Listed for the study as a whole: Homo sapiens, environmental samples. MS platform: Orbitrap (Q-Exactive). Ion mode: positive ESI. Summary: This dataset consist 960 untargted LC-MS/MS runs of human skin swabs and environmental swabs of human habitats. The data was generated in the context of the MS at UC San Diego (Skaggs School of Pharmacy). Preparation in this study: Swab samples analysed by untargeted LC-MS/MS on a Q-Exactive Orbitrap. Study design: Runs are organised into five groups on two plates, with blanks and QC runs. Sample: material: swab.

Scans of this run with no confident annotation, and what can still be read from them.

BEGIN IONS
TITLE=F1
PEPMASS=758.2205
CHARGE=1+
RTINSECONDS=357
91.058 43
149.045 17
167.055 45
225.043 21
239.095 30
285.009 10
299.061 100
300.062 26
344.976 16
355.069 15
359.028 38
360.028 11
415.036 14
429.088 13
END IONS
Reads as siloxane background ion. Estimated probability 0.95.

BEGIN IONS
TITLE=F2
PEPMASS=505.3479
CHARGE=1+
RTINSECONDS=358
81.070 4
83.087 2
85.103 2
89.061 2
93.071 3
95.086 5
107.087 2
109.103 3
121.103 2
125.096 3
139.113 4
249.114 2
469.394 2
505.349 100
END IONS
Tentative composition C28H50NaO6+. This ion alone may not settle the call.

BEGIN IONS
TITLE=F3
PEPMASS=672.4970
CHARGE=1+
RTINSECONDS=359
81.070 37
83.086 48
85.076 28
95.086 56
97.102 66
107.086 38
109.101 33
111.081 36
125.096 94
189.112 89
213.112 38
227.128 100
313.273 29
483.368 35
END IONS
Ranked ion formulas (unconfirmed): C37H71NO7P+ (score 0.52, explains 92%). If right, neutral C37H70NO7P, [M+H]+. Under C37H71NO7P+: fragment formulas: 313.273 C19H37O3+, 227.128 C12H19O4+, 213.112 C11H17O4+, 189.112 C9H17O4+, 111.081 C7H11O+, 109.101 C8H13+, 107.086 C8H11+, 97.102 C7H13+, 95.086 C7H11+, 83.086 C6H11+, 81.070 C6H9+.

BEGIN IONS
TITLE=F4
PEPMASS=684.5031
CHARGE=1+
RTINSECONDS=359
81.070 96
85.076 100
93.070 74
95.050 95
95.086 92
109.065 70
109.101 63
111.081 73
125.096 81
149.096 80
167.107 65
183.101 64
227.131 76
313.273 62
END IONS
Tentative composition C38H70NO9+. This ion alone may not settle the call. Estimated probability 0.69.
Annotated peaks: 313.273: C19H37O3+; 227.131: C15H17NO+•; 183.101: C10H15O3+; 167.107: C10H15O2+; 111.081: C7H11O+; 109.101: C8H13+; 109.065: C7H9O+; 95.086: C7H11+; 95.050: C6H7O+; 93.070: C7H9+; 81.070: C6H9+

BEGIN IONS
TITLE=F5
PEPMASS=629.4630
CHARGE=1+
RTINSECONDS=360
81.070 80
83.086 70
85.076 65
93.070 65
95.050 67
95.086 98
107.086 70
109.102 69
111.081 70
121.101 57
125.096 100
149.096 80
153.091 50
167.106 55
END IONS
Low-mass fragments fit 111.081 C7H11O+, 109.102 C8H13+, 107.086 C8H11+, 95.086 C7H11+, 95.050 C6H7O+, 93.070 C7H9+, 85.076 C4H9N2+, 83.086 C6H11+, 81.070 C6H9+. Ranked ion formulas (unconfirmed): C35H65O9+ (score 0.40, explains 95%); C36H61N4O5+ (score 0.09, explains 100%).

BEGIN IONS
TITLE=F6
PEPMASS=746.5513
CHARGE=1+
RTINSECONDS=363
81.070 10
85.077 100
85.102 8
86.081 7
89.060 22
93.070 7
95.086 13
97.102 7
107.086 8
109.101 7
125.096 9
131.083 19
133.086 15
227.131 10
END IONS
Low-mass fragments fit 109.101 C8H13+, 107.086 C8H11+, 97.102 C7H13+, 95.086 C7H11+, 93.070 C7H9+, 89.060 C4H9O2+, 85.102 C6H13+, 85.077 C4H9N2+, 81.070 C6H9+. Often a marker: 89.060 (polyethylene glycol unit); isomers are possible.

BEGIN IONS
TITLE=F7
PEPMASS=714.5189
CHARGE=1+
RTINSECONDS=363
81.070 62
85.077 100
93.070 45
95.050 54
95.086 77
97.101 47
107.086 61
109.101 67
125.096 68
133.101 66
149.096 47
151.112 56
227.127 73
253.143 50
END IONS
Low-mass fragments fit 109.101 C8H13+, 107.086 C8H11+, 97.101 C7H13+, 95.086 C7H11+, 95.050 C6H7O+, 93.070 C7H9+, 85.077 C4H9N2+, 81.070 C6H9+.

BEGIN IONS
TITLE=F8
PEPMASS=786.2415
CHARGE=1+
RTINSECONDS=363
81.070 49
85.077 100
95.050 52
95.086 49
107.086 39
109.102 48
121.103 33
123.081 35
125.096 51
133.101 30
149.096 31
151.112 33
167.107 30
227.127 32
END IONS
Low-mass fragments fit 151.112 C10H15O+, 109.102 C8H13+, 107.086 C8H11+, 95.086 C7H11+, 95.050 C6H7O+, 85.077 C4H9N2+, 81.070 C6H9+.

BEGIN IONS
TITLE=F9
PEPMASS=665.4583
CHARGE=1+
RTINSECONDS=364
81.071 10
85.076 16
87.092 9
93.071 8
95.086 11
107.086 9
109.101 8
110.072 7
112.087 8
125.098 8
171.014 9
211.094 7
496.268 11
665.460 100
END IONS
Low-mass fragments fit 109.101 C8H13+, 107.086 C8H11+, 95.086 C7H11+, 87.092 C4H11N2+, 85.076 C4H9N2+.

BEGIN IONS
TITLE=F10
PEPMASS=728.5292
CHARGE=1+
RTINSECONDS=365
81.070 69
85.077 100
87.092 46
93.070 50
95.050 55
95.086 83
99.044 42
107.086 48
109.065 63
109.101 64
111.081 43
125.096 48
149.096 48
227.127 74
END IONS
Low-mass fragments fit 111.081 C7H11O+, 109.101 C8H13+, 109.065 C7H9O+, 107.086 C8H11+, 99.044 C5H7O2+, 95.086 C7H11+, 95.050 C6H7O+, 93.070 C7H9+, 87.092 C4H11N2+, 85.077 C4H9N2+, 81.070 C6H9+.

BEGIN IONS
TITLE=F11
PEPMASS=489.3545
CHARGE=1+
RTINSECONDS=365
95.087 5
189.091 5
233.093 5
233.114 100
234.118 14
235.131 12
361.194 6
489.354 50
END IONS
Likely formula C28H50O5 ([M+Na]+, ion C28H50NaO5+). This ion alone may not settle the call. Estimated probability 0.89.
Annotated peaks: 489.354: precursor; 235.131: C12H20NaO3+; 233.114: C12H18NaO3+; 189.091: C12H13O2+

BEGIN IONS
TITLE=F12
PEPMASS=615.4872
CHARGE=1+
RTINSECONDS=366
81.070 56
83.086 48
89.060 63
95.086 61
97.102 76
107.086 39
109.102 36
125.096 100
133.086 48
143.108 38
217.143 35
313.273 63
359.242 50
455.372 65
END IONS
Likely formula C31H64O10 ([M+NH4]+, ion C31H68NO10+). The selected precursor is its M+1 isotope peak. Estimated probability 0.78.

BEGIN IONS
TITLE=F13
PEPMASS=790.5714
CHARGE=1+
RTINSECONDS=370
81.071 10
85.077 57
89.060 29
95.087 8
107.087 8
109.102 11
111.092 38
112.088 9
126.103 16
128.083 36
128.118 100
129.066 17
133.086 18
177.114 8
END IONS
Low-mass fragments fit 129.066 C5H9N2O2+, 128.118 C6H14N3+, 126.103 C6H12N3+, 111.092 C6H11N2+, 89.060 C4H9O2+, 85.077 C4H9N2+. Often a marker: 89.060 (polyethylene glycol unit); isomers are possible.

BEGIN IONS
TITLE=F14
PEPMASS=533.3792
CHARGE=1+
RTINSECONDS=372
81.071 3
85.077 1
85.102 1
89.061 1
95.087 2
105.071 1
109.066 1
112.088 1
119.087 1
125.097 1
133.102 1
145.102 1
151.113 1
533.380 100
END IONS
Ion formula C30H54NaO6+; adduct and structure open. This ion alone may not settle the call.

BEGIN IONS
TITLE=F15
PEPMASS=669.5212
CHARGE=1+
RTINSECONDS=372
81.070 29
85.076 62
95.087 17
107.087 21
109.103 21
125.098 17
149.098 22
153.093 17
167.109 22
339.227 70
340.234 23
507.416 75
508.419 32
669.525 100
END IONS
Low-mass fragments fit 85.076 C4H9N2+, 81.070 C6H9+.

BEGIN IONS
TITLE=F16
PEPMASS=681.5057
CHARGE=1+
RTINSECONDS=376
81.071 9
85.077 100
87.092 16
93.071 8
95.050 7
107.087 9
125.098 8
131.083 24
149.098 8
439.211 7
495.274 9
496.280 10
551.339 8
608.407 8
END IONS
Low-mass fragments fit 87.092 C4H11N2+, 85.077 C4H9N2+.

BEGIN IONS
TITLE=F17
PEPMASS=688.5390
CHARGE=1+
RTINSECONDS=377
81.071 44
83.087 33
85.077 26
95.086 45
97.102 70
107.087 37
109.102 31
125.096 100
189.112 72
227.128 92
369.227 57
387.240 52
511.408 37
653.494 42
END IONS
Tentative composition C38H74NO9+.
Annotated peaks: 387.240: C20H35O7+; 369.227: C20H33O6+; 227.128: C12H19O4+; 189.112: C9H17O4+; 97.102: C7H13+; 95.086: C7H11+; 81.071: C6H9+

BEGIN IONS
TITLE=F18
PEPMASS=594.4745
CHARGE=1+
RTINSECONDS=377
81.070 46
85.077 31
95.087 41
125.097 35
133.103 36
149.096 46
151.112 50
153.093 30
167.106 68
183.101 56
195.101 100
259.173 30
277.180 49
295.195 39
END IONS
Low-mass fragments fit 81.070 C6H9+.

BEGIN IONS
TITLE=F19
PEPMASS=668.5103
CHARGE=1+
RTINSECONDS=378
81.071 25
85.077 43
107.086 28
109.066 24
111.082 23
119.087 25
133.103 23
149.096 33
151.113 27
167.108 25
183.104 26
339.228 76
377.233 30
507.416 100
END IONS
Low-mass fragments fit 107.086 C8H11+, 85.077 C4H9N2+.

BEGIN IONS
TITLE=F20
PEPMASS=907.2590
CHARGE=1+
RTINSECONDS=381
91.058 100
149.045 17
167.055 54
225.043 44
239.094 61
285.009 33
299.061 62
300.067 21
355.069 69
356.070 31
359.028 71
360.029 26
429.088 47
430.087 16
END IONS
Reads as siloxane background ion. Estimated probability 0.95.

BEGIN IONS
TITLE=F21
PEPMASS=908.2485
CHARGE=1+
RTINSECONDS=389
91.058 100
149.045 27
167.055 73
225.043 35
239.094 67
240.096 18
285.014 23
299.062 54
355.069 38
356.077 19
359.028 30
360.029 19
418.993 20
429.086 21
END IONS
Reads as siloxane background ion. Estimated probability 0.95.

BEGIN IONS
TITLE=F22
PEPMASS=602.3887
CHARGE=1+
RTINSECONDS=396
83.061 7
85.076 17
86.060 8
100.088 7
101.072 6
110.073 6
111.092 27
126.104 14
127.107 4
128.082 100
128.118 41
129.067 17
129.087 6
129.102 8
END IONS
Low-mass fragments fit 129.102 C6H13N2O+, 128.118 C6H14N3+, 128.082 C5H10N3O+, 111.092 C6H11N2+, 86.060 C4H8NO+, 85.076 C4H9N2+, 83.061 C4H7N2+.

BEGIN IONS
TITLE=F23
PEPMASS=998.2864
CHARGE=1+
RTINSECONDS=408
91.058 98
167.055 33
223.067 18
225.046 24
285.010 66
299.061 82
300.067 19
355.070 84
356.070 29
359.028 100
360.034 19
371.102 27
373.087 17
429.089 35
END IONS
Reads as siloxane background ion. Estimated probability 0.95.

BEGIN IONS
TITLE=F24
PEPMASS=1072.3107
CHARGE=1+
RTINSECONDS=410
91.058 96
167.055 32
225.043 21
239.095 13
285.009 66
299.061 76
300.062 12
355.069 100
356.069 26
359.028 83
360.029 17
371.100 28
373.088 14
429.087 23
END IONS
Reads as siloxane background ion. Estimated probability 0.95.

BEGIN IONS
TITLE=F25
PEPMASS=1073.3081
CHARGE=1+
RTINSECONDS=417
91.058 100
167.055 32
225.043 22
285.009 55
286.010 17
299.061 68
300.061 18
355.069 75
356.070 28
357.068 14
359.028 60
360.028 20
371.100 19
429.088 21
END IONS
Reads as siloxane background ion. Estimated probability 0.95.

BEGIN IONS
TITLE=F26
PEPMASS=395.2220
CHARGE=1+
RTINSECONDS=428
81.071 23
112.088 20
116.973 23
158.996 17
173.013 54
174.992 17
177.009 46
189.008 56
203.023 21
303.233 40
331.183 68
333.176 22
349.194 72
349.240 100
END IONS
Probably not a sample metabolite as such: calcium adduct ion, CaC16H39N2O4S+. Estimated probability 0.64.

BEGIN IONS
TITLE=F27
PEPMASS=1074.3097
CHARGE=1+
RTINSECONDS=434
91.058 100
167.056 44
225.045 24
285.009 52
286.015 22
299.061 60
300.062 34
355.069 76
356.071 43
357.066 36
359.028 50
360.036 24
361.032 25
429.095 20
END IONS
Reads as siloxane background ion. Estimated probability 0.95.

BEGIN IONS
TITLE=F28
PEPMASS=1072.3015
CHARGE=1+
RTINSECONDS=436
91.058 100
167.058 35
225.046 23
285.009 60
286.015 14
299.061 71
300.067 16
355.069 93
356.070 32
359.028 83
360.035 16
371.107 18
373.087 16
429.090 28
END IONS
Reads as siloxane background ion. Estimated probability 0.95.

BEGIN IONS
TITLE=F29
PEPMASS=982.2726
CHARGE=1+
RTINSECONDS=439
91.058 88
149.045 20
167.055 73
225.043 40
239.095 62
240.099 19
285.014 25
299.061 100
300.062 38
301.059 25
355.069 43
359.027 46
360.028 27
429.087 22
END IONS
Reads as siloxane background ion. Estimated probability 0.95.

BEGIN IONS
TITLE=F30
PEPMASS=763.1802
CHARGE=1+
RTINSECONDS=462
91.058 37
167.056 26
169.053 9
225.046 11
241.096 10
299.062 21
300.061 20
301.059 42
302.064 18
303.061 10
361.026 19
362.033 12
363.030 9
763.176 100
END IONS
Unassigned.
